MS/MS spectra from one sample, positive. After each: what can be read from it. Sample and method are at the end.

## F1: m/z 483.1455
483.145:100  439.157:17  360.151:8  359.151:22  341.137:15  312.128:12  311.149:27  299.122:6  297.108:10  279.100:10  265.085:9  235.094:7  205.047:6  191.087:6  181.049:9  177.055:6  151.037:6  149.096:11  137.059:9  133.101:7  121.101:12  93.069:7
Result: Neutral losses: CO2 to 439.157. Small ions: 133.101 C10H13+, 121.101 C9H13+. Observed at 2.0 min.

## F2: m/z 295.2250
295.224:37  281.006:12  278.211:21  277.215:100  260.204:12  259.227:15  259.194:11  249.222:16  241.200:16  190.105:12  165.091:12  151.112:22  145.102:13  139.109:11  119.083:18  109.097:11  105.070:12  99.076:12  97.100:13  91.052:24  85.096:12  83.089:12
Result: The ion is C18H31O3+. A better scan would help confirm this. Observed at 4.5 min.

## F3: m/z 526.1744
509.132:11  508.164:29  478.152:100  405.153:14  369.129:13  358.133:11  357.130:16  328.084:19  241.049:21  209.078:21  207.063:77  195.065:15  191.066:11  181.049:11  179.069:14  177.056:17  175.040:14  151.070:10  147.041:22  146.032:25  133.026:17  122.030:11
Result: Neutral losses: H2O to 508.164. Observed at 1.9 min.

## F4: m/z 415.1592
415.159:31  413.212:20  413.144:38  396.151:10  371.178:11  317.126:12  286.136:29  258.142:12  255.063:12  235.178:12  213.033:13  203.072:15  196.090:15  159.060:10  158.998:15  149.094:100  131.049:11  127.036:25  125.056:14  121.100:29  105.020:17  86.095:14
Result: Small ions: 121.100 C9H13+, 86.095 C5H12N+. Observed at 2.1 min.

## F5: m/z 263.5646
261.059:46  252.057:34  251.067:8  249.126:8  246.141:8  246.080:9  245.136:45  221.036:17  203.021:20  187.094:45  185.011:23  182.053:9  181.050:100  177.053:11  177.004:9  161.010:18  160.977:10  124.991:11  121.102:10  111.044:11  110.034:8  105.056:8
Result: Unassigned. Observed at 2.3 min.

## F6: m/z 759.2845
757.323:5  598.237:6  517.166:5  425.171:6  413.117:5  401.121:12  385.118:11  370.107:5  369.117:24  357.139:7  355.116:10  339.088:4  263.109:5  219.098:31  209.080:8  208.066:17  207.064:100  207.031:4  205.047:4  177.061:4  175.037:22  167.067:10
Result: Ion C38H47O16+, likely [M+H]+ of C38H46O16; structure open. Class: Lignan glycosides. A better scan would help confirm this. Confidence 0.84. Observed at 3.8 min.
Ranked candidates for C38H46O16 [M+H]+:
COc1cc(CC2COC(c3cc(OC)c(O)c(OC)c3)C2COC2OC(COC(=O)C=Cc3cc(OC)c(O)c(OC)c3)C(O)C(O)C2O)ccc1O (in silico): 0.11
other: 0.89
Peaks:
175.037 C10H7O3+
205.047 C11H9O4+
207.064 C11H11O4+
209.080 C11H13O4+
263.109 C11H19O7+
339.088 C12H19O11+
355.116 C20H19O6+
357.139 C13H25O11+
369.117 C17H21O9+
385.118 C28H17O2+
401.121 C21H21O8+
425.171 C28H25O4+
517.166 C26H29O11+

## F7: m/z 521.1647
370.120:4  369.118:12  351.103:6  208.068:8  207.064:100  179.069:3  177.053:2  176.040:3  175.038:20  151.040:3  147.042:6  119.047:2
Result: Ion formula probably C25H29O12+. Confidence 0.83. Observed at 3.0 min.
Peaks:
147.042 C9H7O2+
175.038 C10H7O3+
207.064 C11H11O4+
351.103 C17H19O8+ (C8H10O4 lost)
369.118 C17H21O9+ (C8H8O3 lost)

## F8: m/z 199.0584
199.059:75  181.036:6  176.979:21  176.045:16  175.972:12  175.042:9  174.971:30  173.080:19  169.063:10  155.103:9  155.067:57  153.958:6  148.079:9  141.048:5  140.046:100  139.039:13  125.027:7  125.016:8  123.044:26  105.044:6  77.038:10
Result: [M+H]+ of C9H10O5; a weak lead is Syringic acid, COc1cc(C(=O)O)cc(OC)c1O or something close to it. Observed at 2.3 min.

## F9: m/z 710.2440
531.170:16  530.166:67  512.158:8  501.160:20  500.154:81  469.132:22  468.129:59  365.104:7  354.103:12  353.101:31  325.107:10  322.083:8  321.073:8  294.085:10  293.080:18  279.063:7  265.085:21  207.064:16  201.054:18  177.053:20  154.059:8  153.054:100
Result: Candidate ion formulas, none certain: C27H45NNaO19+ 0.10. Observed at 3.2 min.

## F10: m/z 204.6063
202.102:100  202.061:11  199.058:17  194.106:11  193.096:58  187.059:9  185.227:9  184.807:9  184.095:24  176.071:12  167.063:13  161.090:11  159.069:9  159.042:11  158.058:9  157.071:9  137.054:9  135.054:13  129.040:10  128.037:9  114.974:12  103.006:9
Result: No annotation. Observed at 4.1 min.

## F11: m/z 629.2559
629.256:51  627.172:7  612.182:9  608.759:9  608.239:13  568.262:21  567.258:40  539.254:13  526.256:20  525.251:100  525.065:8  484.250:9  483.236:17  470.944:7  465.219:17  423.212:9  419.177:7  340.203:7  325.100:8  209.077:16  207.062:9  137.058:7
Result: Ion formula probably C31H42NaO12+. A better scan would help confirm this. Observed at 3.7 min.

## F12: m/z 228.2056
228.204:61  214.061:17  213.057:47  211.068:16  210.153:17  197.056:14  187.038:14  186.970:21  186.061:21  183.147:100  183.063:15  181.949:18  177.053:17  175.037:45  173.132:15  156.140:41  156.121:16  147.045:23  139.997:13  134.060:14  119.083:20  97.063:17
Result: Neutral losses: C2H7N to 183.147. Observed at 2.9 min.

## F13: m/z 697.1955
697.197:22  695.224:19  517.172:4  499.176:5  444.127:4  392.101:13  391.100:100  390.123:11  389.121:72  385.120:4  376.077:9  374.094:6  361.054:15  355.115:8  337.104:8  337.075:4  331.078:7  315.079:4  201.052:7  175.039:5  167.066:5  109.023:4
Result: Ion C31H37O18+, likely [M+H]+ of C31H36O18; structure open. A better scan would help confirm this. Confidence 0.90. Observed at 3.8 min.
Ranked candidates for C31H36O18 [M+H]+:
COc1cc(-c2oc3c(OC)c(O)c(OC)c(OC)c3c(=O)c2OC2OC(COC(=O)CC(C)(O)CC(=O)O)C(O)C(O)C2O)ccc1O: 0.23
other: 0.77
Peaks:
175.039 C10H7O3+
201.052 C12H9O3+
331.078 C17H15O7+
337.075 C12H17O11+
337.104 C20H17O5+
355.115 C20H19O6+
361.054 C17H13O9+
389.121 C20H21O8+
391.100 C19H19O9+
697.197 C31H37O18+ (precursor)

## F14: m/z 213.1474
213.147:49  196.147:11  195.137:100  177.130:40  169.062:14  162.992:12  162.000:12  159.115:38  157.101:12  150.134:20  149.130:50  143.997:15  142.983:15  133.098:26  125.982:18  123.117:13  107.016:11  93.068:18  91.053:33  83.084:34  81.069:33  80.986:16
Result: The ion is C12H21O3+. Observed at 4.4 min.

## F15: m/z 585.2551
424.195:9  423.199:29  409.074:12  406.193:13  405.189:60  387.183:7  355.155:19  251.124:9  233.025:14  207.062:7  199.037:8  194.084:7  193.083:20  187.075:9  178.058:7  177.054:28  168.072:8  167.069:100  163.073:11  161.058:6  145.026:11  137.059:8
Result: Ion formula probably C28H41O13+. A better scan would help confirm this. Confidence 0.71. Observed at 2.4 min.
Ranked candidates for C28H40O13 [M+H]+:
COc1cc(CC(CO)C(COC2OC(CO)C(O)C(O)C2O)Cc2cc(OC)c(O)c(OC)c2)cc(OC)c1O: 0.20
COc1cc(CC(CO)C(CO)Cc2cc(OC)c(OC3OC(CO)C(O)C(O)C3O)c(OC)c2)cc(OC)c1O: 0.05
other: 0.75
Peaks:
137.059 C8H9O2+
145.026 C9H5O2+
161.058 C10H9O2+
163.073 C10H11O2+
167.069 C9H11O3+
177.054 C10H9O3+
187.075 C12H11O2+
193.083 C11H13O3+
199.037 C12H7O3+
251.124 C14H19O4+
387.183 C15H31O11+ (C13H10O2 lost)
405.189 C22H29O7+ (C6H12O6 lost)
423.199 C22H31O8+ (C6H10O5 lost)

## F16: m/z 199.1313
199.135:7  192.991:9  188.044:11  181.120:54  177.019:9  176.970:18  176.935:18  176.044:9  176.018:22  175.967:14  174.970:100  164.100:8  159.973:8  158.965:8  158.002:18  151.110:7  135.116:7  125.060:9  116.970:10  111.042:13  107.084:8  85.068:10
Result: Ion formula probably C11H19O3+. Much of the strong signal is not assigned to this ion. Observed at 4.5 min.

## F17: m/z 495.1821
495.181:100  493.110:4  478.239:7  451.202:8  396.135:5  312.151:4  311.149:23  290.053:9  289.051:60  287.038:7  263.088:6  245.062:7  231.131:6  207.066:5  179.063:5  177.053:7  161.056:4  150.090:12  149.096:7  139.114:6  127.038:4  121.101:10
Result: Ion C22H32NaO11+, likely [M+Na]+ of C22H32O11; structure open. A better scan would help confirm this. Confidence 0.91. Observed at 2.2 min.
Peaks:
121.101 C9H13+
127.038 C6H7O3+
149.096 C10H13O+
161.056 C8H10NaO2+
177.053 C10H9O3+
245.062 C8H14NaO7+
311.149 C16H23O6+ (C6H9NaO5 lost)
495.181 C22H32NaO11+ (precursor)

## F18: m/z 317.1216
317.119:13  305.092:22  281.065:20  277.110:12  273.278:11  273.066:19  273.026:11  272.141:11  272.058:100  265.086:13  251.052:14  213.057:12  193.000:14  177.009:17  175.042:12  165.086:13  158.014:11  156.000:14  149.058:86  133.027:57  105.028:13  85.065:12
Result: Ion formula probably C14H21O8+. A better scan would help confirm this. Much of the strong signal is not assigned to this ion. Observed at 2.0 min.

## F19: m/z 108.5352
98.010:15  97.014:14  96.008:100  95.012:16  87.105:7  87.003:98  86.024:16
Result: Not annotated. Observed at 7.9 min.

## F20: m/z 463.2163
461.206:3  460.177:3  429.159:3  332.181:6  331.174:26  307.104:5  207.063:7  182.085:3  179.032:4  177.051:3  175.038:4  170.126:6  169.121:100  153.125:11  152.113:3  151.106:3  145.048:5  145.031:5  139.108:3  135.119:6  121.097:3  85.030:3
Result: Ion C21H35O11+, likely [M+H]+ of C21H34O11; structure open. Confidence 0.80. Observed at 1.9 min.
Peaks:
145.048 C6H9O4+
153.125 C10H17O+
169.121 C10H17O2+
179.032 C9H7O4+
207.063 C11H11O4+
331.174 C16H27O7+ (C5H8O4 lost)

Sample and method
Species: Citrus sinensis
MS platform: maXis 4G
Preparation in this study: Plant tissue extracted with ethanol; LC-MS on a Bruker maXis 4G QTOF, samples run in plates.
This injection: material: Budwood; genotype: rootstock: Cleopatra Mandarin; strain: Temple; hlb disease rating: 3.5
Dataset: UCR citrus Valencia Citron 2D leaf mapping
